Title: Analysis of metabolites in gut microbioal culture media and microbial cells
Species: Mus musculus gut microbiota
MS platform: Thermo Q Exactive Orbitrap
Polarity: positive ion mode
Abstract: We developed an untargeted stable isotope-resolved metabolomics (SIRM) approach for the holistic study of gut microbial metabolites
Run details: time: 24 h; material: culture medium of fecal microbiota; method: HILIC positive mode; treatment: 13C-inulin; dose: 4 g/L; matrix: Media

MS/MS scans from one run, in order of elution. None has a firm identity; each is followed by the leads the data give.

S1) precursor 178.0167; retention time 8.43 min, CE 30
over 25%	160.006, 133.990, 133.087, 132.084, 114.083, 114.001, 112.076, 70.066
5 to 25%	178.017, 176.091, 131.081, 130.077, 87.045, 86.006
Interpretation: Likely formula C5H7NO4S ([M+H]+, ion C5H8NO4S+). Confidence 0.77.
Annotated peaks: m/z 70.066 C4H8N+; m/z 86.006 C3H4NS+; m/z 87.045 C4H7O2+; m/z 114.001 C4H4NOS+; m/z 133.990 C3H4NO3S+; m/z 160.006 C5H6NO3S+; m/z 178.017 precursor

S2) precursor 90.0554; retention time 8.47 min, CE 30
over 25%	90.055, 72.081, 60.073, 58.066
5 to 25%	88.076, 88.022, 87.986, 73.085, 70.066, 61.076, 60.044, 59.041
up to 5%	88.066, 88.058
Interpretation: Fragments with one fitting formula: 60.044 C2H6NO+. No formula scored well. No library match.

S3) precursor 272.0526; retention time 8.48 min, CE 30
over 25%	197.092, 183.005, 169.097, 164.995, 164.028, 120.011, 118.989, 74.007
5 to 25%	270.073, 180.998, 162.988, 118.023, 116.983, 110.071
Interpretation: Fragments with one fitting formula: 110.071 C5H8N3+. No formula scored well. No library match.

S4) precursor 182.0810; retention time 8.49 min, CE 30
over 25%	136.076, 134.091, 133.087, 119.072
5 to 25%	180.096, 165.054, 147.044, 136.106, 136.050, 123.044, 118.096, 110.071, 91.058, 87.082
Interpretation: Ion formula C9H12NO3+; adduct and structure open.

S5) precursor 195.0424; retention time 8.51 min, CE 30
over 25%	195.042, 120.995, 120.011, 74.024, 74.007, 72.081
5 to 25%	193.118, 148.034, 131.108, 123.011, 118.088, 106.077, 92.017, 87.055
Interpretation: Tentative composition C5H11N2O4S+. This ion alone may not settle the call. Confidence 0.65.
Annotated peaks: m/z 72.081 C4H10N+; m/z 74.007 C2H4NS+; m/z 74.024 C2H4NO2+; m/z 87.055 C3H7N2O+; m/z 92.017 C2H6NOS+; m/z 120.011 C3H6NO2S+; m/z 120.995 C3H5O3S+; m/z 123.011 C3H7O3S+; m/z 195.042 precursor

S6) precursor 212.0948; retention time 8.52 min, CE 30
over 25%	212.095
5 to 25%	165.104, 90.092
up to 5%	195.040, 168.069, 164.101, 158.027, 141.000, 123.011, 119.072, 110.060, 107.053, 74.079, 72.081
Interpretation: Likely formula C7H17NO4S ([M+H]+, ion C7H18NO4S+).

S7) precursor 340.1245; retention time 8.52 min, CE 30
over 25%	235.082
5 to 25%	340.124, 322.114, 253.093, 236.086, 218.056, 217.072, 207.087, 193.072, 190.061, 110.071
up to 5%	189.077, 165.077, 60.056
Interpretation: Formula candidates: C13H18N5O6+, score 0.78. Top candidate: [M+H]+ of C13H17N5O6. If C13H18N5O6+: main product ions: 322.114 C13H16N5O5+, 253.093 C10H13N4O4+, 235.082 C10H11N4O3+, 218.056 C10H8N3O3+, 190.061 C9H8N3O2+, 110.071 C5H8N3+. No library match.

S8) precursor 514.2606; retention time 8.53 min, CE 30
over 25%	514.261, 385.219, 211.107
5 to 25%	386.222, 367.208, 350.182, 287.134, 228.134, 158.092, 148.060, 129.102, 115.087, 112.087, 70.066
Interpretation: Likely formula C21H35N7O8 ([M+H]+, ion C21H36N7O8+). Confidence 0.78.
Annotated peaks: m/z 70.066 C4H8N+; m/z 112.087 C5H10N3+; m/z 115.087 C5H11N2O+; m/z 129.102 C6H13N2O+; m/z 148.060 C5H10NO4+; m/z 158.092 C6H12N3O2+; m/z 211.107 C10H15N2O3+; m/z 228.134 C10H18N3O3+; m/z 287.134 C11H19N4O5+; m/z 385.219 C16H29N6O5+; m/z 514.261 precursor

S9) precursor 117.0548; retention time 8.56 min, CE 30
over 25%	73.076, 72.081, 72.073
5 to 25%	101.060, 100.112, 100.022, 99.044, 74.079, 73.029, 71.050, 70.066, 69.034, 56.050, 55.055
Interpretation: Precursor loses H2O to 99.044, CH2O2 to 71.050. Fragments with one fitting formula: 101.060 C5H9O2+, 99.044 C5H7O2+, 73.029 C3H5O2+, 71.050 C4H7O+, 69.034 C4H5O+. No formula scored well. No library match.

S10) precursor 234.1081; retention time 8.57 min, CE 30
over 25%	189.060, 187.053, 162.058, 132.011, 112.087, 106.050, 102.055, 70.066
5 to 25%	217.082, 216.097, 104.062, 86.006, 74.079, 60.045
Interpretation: Likely formula C8H15N3O5 ([M+H]+, ion C8H16N3O5+).

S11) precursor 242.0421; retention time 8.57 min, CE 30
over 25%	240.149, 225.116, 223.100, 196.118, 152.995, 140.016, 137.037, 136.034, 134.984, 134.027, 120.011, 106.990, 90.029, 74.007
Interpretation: Ion formula C8H13KNO5+; adduct and structure open. This ion alone may not settle the call. Much of the strong signal is not assigned to this ion.

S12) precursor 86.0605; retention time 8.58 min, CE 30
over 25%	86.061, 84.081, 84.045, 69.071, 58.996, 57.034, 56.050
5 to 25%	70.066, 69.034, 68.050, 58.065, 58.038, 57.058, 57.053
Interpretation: Precursor loses NH3 to 69.034, CO to 58.065, CH2O to 56.050. Fragments with one fitting formula: 84.045 C4H6NO+, 69.034 C4H5O+, 58.065 C3H8N+. No formula scored well. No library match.

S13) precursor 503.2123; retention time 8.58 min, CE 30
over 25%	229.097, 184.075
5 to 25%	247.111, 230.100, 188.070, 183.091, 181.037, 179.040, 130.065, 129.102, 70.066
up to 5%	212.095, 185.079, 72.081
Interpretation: Fragments with one fitting formula: 130.065 C9H8N+, 129.102 C6H13N2O+, 70.066 C4H8N+. No formula scored well. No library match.

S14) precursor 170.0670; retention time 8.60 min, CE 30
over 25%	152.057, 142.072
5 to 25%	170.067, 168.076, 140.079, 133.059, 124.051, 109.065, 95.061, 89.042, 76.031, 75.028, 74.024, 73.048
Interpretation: Likely formula C5H7N5O2 ([M+H]+, ion C5H8N5O2+). Confidence 0.87.
Annotated peaks: m/z 74.024 C2H4NO2+; m/z 152.057 C5H6N5O+; m/z 170.067 precursor

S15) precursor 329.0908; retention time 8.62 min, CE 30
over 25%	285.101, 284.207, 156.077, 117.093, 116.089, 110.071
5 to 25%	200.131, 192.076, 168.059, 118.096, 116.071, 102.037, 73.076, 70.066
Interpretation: Likely formula C12H16N4O5S ([M+H]+, ion C12H17N4O5S+). Class: Carboxylic acids and derivatives. A better scan would help confirm this. Confidence 0.87.
Annotated peaks: m/z 70.066 C4H8N+; m/z 73.076 C3H9N2+; m/z 102.037 C4H8NS+; m/z 110.071 C5H8N3+; m/z 116.071 C5H10NO2+; m/z 156.077 C6H10N3O2+; m/z 168.059 C7H10N3S+; m/z 192.076 C9H10N3O2+; m/z 285.101 C11H17N4O3S+
Candidates for C12H16N4O5S [M+H]+, with the chance of each: O=C(O)C(Cc1cnc[nH]1)NC(=O)C1CSCC(C(=O)O)N1 (in silico) 0.10; not listed 0.90

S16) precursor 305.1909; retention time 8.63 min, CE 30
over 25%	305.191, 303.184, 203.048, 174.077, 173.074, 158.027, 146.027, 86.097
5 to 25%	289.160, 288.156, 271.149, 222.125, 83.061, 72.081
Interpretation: Fragments with one fitting formula: 86.097 C5H12N+, 83.061 C4H7N2+, 72.081 C4H10N+. No formula scored well. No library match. The spectrum may be mixed.

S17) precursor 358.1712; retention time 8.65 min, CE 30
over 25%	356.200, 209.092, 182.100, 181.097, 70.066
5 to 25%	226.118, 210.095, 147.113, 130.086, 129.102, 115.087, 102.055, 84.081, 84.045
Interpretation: Tentatively Pro-Gln-Asn, NC(=O)CCC(NC(=O)C1CCCN1)C(=O)NC(CC(N)=O)C(=O)O or a related isomer (C14H23N5O6, [M+H]+). Confidence 0.51.
Annotated peaks: m/z 70.066 C4H8N+; m/z 84.045 C4H6NO+; m/z 84.081 C5H10N+; m/z 102.055 C4H8NO2+; m/z 115.087 C5H11N2O+; m/z 129.102 C6H13N2O+; m/z 130.086 C6H12NO2+; m/z 147.113 C6H15N2O2+; m/z 181.097 C9H13N2O2+; m/z 209.092 C10H13N2O3+; m/z 226.118 C10H16N3O3+
Candidates for C14H23N5O6 [M+H]+, with the chance of each: Pro-Gln-Asn, NC(=O)CCC(NC(=O)C1CCCN1)C(=O)NC(CC(N)=O)C(=O)O 0.30; not listed 0.70

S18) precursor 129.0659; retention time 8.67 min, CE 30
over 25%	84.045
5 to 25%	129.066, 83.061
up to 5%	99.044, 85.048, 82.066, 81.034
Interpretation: Likely Glutamine, NC(=O)CCC(N)C(=O)O (C5H10N2O3, [M+H-H2O]+). Class: Carboxylic acids and derivatives. Confidence 0.85.
Annotated peaks: m/z 83.061 C4H7N2+; m/z 84.045 C4H6NO+; m/z 129.066 precursor
Candidates for C5H10N2O3 [M+H-H2O]+, with the chance of each: Glutamine, NC(=O)CCC(N)C(=O)O 0.85; not listed 0.15

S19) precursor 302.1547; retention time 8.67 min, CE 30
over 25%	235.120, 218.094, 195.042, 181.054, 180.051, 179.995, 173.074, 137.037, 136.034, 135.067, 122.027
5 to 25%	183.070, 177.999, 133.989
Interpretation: No formula scored well. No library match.

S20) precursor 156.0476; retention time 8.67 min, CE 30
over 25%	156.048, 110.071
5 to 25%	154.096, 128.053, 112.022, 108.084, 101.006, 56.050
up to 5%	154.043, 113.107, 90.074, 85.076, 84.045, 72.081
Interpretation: Ion formula C7H10NOS+; adduct and structure open. May be an in-source fragment. Confidence 0.98.
Annotated peaks: m/z 56.050 C3H6N+; m/z 84.045 C4H6NO+; m/z 101.006 C4H5OS+; m/z 112.022 C5H6NS+; m/z 128.053 C6H10NS+; m/z 156.048 precursor

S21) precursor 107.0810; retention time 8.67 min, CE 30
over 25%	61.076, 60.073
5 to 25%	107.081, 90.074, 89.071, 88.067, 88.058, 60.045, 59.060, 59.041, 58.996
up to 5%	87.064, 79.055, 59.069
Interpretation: Precursor loses H2O to 89.071, CH2O2 to 61.076. Fragments with one fitting formula: 89.071 C3H9N2O+, 61.076 C2H9N2+, 59.060 C2H7N2+. No formula scored well. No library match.

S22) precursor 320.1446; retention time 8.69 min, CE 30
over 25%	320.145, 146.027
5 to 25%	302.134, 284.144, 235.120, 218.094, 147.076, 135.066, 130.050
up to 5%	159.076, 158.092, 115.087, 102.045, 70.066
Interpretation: Fragments with one fitting formula: 159.076 C6H11N2O3+, 158.092 C6H12N3O2+, 147.076 C5H11N2O3+, 135.066 C6H7N4+, 130.050 C5H8NO3+, 115.087 C5H11N2O+, 70.066 C4H8N+. No formula scored well. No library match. The spectrum may be mixed.

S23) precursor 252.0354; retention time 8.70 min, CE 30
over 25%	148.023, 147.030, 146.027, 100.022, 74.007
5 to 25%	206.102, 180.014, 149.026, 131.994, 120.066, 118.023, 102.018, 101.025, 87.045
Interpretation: No formula scored well. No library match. The spectrum may be mixed.

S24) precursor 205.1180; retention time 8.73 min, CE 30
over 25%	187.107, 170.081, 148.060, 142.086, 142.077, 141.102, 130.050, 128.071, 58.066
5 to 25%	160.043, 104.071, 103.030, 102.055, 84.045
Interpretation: Likely formula C8H16N2O4 ([M+H]+, ion C8H17N2O4+). Class: Carboxylic acids and derivatives. Confidence 0.90.
Annotated peaks: m/z 58.066 C3H8N+; m/z 84.045 C4H6NO+; m/z 102.055 C4H8NO2+; m/z 104.071 C4H10NO2+; m/z 128.071 C6H10NO2+; m/z 130.050 C5H8NO3+; m/z 141.102 C7H13N2O+; m/z 142.086 C7H12NO2+; m/z 148.060 C5H10NO4+; m/z 170.081 C8H12NO3+; m/z 187.107 C8H15N2O3+
Candidates for C8H16N2O4 [M+H]+, with the chance of each: CC(CO)NC(CCC(N)=O)C(=O)O 0.10; NCCCNC(CCC(=O)O)C(=O)O 0.08; not listed 0.82

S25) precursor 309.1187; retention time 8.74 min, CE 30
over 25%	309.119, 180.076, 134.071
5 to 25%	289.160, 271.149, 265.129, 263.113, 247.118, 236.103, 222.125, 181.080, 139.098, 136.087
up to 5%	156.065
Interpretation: Tentative composition C13H17N4O5+. Confidence 0.65.
Annotated peaks: m/z 134.071 C7H8N3+; m/z 136.087 C7H10N3+; m/z 139.098 C6H11N4+; m/z 156.065 C7H10NO3+; m/z 180.076 C8H10N3O2+; m/z 236.103 C11H14N3O3+; m/z 247.118 C12H15N4O2+; m/z 263.113 C12H15N4O3+; m/z 265.129 C12H17N4O3+; m/z 309.119 precursor

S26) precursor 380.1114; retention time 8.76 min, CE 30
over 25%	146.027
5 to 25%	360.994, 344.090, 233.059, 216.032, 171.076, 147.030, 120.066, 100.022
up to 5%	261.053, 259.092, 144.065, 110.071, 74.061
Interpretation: Likely formula C13H21N3O8S ([M+H]+, ion C13H22N3O8S+). Confidence 0.85.
Annotated peaks: m/z 74.061 C3H8NO+; m/z 100.022 C4H6NS+; m/z 120.066 C4H10NO3+; m/z 144.065 C6H10NO3+; m/z 146.027 C5H8NO2S+; m/z 171.076 C7H11N2O3+; m/z 216.032 C8H10NO4S+; m/z 233.059 C8H13N2O4S+; m/z 261.053 C9H13N2O5S+; m/z 344.090 C13H18N3O6S+

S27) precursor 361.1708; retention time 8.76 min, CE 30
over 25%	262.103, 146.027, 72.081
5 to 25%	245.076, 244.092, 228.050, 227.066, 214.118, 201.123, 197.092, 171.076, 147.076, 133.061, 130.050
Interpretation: Tentative composition C14H25N4O7+. This spectrum alone may not be enough to confirm it. Confidence 0.79.
Annotated peaks: m/z 72.081 C4H10N+; m/z 130.050 C5H8NO3+; m/z 133.061 C4H9N2O3+; m/z 147.076 C5H11N2O3+; m/z 171.076 C7H11N2O3+; m/z 197.092 C9H13N2O3+; m/z 201.123 C9H17N2O3+; m/z 214.118 C9H16N3O3+; m/z 227.066 C9H11N2O5+; m/z 228.050 C9H10NO6+; m/z 244.092 C9H14N3O5+; m/z 245.076 C9H13N2O6+; m/z 262.103 C9H16N3O6+

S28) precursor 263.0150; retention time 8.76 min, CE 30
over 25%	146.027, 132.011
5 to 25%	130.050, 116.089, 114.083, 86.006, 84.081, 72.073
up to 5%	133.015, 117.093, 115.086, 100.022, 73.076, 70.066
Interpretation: Possibly a dimer of the ion at 132.011. Formula candidates: C8H11N2O4S2+, score 0.83. Top candidate: [M+H]+ of C8H10N2O4S2. If C8H11N2O4S2+: fragments: 146.027 C5H8NO2S+, 132.011 C4H6NO2S+, 130.050 C5H8NO3+, 115.086 C5H11N2O+, 100.022 C4H6NS+, 86.006 C3H4NS+, 84.081 C5H10N+. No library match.

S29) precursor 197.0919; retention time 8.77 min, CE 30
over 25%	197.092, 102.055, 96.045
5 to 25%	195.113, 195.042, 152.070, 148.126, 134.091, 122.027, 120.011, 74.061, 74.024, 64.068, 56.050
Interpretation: Tentative composition C9H13N2O3+. This spectrum alone may not be enough to confirm it. Confidence 0.83.
Annotated peaks: m/z 56.050 C3H6N+; m/z 74.024 C2H4NO2+; m/z 74.061 C3H8NO+; m/z 96.045 C5H6NO+; m/z 102.055 C4H8NO2+; m/z 152.070 C8H10NO2+; m/z 197.092 precursor
